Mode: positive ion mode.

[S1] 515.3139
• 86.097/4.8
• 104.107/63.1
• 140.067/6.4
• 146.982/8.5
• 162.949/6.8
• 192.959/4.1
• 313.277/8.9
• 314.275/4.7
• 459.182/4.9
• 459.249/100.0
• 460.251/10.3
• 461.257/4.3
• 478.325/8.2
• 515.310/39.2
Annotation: Neutral losses: C4H8 to 459.249. By mass alone: 104.107 C5H14NO+. Possible markers: 104.107 (choline). Retention 7.3 min.

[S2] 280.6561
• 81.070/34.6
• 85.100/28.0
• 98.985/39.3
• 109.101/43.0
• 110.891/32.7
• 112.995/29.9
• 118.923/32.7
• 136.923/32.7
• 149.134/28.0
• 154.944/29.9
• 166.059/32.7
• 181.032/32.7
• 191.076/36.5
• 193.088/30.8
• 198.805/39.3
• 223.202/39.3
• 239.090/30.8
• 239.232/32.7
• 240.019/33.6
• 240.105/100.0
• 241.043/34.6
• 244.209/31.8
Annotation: Likely inorganic or metal-containing ion. This scan alone may not settle the call. Confidence 0.60. Retention 7.4 min.

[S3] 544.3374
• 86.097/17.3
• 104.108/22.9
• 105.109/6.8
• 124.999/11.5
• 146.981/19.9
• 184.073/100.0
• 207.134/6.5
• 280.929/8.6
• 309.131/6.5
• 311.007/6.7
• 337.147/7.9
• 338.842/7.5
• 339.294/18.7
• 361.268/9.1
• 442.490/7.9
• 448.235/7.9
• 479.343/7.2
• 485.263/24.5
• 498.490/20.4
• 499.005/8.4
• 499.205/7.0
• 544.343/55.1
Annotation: Neutral losses: C3H9N to 485.263. By mass alone: 86.097 C5H12N+. Retention 7.4 min.

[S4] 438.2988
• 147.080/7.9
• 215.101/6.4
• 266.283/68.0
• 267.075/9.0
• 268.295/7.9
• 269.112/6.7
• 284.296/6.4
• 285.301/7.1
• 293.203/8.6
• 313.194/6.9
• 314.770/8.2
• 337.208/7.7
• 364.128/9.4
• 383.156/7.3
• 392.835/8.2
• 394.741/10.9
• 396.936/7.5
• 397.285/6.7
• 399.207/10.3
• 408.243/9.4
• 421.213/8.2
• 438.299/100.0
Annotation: Ion formula probably C21H45NO6P+. Retention 7.5 min.

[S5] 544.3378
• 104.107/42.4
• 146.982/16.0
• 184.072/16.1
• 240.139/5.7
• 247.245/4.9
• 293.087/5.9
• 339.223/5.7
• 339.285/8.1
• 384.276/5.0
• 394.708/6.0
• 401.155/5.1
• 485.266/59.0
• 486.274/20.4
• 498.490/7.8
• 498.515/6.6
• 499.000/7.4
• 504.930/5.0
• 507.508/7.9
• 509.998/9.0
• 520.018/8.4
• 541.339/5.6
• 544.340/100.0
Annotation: By mass alone: 104.107 C5H14NO+. Possible markers: 104.107 (choline). Retention 7.5 min.

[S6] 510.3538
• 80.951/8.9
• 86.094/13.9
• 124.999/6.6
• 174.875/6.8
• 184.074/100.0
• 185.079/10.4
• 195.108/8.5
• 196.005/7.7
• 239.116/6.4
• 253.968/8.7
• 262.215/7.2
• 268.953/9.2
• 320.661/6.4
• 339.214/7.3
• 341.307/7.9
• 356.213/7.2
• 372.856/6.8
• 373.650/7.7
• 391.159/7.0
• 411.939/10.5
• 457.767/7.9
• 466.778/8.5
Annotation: C25H53NO7P+; most likely C25H52NO7P as [M+H]+. No structure assigned. Confidence 0.82. Retention 7.5 min.
Peaks: 124.999 C2H6O4P+; 184.074 C12H10NO+; 262.215 C17H28NO+

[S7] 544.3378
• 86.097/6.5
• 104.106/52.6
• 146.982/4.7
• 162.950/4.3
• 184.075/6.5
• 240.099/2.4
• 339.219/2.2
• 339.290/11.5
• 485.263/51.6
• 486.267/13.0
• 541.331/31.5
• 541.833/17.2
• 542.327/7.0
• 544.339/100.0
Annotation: C26H52NNaO7P+; most likely C26H52NO7P as [M+Na]+. No structure assigned. Likely class: Glycerophospholipids. Confidence 0.95. Retention 7.5 min.
Peaks: 86.097 C5H12N+; 104.106 C5H14NO+; 146.982 C2H5NaO4P+; 184.075 C12H10NO+; 339.290 C21H39O3+; 485.263 C23H43NaO7P+; 544.339 precursor

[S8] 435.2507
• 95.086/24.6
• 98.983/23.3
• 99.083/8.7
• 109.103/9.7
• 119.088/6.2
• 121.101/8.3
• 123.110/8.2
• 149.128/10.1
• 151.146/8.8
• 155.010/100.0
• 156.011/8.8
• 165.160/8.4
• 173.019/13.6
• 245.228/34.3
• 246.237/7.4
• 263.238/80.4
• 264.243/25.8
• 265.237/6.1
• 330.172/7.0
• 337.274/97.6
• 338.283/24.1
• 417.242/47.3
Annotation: Tentatively the lipid LPA 18:2 (C21H39O7P, [M+H]+). This scan alone may not settle the call. Confidence 0.69. Retention 7.6 min.
Peaks: 95.086 C7H11+; 98.983 H4O4P+; 121.101 C9H13+; 155.010 C3H8O5P+; 337.274 C21H37O3+

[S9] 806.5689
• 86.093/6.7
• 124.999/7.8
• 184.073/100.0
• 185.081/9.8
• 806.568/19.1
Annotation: Probably PC 38:6, C46H80NO8P, as [M+H]+. Confidence 0.75. Retention 7.6 min.
Peaks: 124.999 C2H6O4P+; 184.073 C5H15NO4P+; 185.081 C9H13O4+; 806.568 precursor

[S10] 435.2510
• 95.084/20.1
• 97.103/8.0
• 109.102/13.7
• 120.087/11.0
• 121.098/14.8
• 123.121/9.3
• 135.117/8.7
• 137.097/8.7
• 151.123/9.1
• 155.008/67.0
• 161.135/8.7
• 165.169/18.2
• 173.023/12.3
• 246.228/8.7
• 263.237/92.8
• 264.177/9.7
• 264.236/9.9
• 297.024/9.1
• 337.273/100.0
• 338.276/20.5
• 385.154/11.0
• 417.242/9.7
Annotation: Tentatively the lipid LPA 18:2 (C21H39O7P, [M+H]+). This scan alone may not settle the call. Confidence 0.69. Retention 7.7 min.
Peaks: 135.117 C10H15+; 137.097 C9H13O+; 263.237 C18H31O+; 337.273 C21H37O3+

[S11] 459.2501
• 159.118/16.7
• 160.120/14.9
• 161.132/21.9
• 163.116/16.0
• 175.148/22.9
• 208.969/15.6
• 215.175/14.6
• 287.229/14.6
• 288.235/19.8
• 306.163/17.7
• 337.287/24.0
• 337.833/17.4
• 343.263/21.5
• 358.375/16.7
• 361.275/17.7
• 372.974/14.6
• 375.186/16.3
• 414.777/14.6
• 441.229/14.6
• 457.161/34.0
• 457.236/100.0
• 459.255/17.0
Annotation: Ion formula probably C23H40O7P+. This scan alone may not settle the call. Some main peaks are unassigned, so the spectrum may be mixed. Retention 7.7 min.

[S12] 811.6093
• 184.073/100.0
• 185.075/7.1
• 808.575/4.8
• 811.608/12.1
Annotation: Tentatively the lipid PC 38:4 (C46H84NO8P, [M+H]+). What was isolated is the M+1 isotope of that ion. Confidence 0.53. Retention 7.9 min.

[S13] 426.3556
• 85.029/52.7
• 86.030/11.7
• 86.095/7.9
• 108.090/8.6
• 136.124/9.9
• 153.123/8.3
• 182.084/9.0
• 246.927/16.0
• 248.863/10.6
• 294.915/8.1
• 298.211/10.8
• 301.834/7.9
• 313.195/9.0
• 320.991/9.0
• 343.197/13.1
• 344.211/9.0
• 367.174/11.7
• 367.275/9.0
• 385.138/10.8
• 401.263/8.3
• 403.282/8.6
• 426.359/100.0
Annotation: Ion formula probably C25H48NO4+. This scan alone may not settle the call. Retention 7.9 min.

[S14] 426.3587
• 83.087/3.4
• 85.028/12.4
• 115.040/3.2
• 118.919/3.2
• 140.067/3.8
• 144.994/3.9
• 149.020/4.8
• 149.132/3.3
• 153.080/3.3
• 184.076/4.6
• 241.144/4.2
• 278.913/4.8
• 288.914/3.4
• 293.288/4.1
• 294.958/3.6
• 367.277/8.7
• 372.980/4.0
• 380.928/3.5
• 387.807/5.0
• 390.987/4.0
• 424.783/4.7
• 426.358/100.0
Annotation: By mass alone: 149.132 C11H17+, 115.040 C5H7O3+, 85.028 C4H5O2+. Retention 7.9 min.

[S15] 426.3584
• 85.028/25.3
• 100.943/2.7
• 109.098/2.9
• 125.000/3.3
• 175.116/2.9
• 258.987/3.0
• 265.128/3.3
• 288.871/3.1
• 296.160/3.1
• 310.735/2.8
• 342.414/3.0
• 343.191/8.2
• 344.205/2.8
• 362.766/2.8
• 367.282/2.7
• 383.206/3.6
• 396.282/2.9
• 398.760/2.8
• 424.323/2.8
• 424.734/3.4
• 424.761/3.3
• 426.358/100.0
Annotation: Ion formula probably C25H48NO4+. Retention 7.9 min.

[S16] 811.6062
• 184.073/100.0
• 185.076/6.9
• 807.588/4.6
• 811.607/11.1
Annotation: Probably PC 38:4, C46H84NO8P, as [M+H]+. What was isolated is the M+1 isotope of that ion. Confidence 0.72. Retention 8.0 min.

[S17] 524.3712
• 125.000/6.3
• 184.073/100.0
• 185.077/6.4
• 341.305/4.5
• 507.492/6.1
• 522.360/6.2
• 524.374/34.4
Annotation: Ion formula C26H55NO7P+; adduct and structure open. This scan alone may not settle the call. Confidence 0.98. Retention 8.0 min.
Peaks: 125.000 C2H6O4P+; 184.073 C5H15NO4P+; 341.305 C21H41O3+; 524.374 precursor

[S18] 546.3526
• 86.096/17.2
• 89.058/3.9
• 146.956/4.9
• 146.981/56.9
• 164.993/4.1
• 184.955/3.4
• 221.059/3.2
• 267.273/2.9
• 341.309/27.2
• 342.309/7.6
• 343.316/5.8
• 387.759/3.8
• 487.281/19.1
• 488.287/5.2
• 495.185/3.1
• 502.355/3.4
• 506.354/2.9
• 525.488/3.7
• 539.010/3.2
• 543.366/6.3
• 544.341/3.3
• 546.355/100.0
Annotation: Tentatively the lipid LPC 18:0 or its isomer PC O-18:0 (C26H54NO7P, [M+Na]+). This scan alone may not settle the call. Confidence 0.54. Retention 8.0 min.
Peaks: 86.096 C5H12N+; 146.981 C2H5NaO4P+; 487.281 C23H45NaO7P+; 546.355 precursor

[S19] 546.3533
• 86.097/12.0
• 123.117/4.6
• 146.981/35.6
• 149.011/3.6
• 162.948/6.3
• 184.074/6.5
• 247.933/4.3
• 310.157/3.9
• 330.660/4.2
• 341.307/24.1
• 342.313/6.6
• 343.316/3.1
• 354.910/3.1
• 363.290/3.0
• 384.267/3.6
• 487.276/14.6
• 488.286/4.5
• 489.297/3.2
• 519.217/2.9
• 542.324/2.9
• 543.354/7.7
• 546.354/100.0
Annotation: Tentatively the lipid LPC 18:0 or its isomer PC O-18:0 (C26H54NO7P, [M+Na]+). Confidence 0.58. Retention 8.0 min.
Peaks: 86.097 C5H12N+; 123.117 C9H15+; 146.981 C2H5NaO4P+; 341.307 C24H39N+•; 363.290 C23H39O3+; 487.276 C23H45NaO7P+; 546.354 precursor

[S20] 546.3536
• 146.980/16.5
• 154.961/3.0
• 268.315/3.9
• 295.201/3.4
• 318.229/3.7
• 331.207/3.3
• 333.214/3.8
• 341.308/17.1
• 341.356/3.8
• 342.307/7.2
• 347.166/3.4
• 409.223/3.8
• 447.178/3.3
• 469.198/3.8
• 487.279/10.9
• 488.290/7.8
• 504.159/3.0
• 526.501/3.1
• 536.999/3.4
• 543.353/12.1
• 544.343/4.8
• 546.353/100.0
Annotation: Tentatively the lipid LPC 18:0 or its isomer PC O-18:0 (C26H54NO7P, [M+Na]+). Retention 8.1 min.

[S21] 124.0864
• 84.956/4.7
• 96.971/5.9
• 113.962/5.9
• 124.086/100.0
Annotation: Ion formula probably C6H10N3+. Retention 8.1 min.

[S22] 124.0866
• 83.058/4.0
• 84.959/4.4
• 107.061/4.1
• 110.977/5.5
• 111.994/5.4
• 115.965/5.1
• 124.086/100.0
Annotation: Ion formula probably C6H10N3+. Retention 8.1 min.

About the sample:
Instrument: maXis 4G
Study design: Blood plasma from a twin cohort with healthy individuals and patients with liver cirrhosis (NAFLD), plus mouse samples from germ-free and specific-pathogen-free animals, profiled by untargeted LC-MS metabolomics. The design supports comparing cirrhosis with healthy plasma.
Sample: run type: blank
Title: Nobel twin study blood plasma
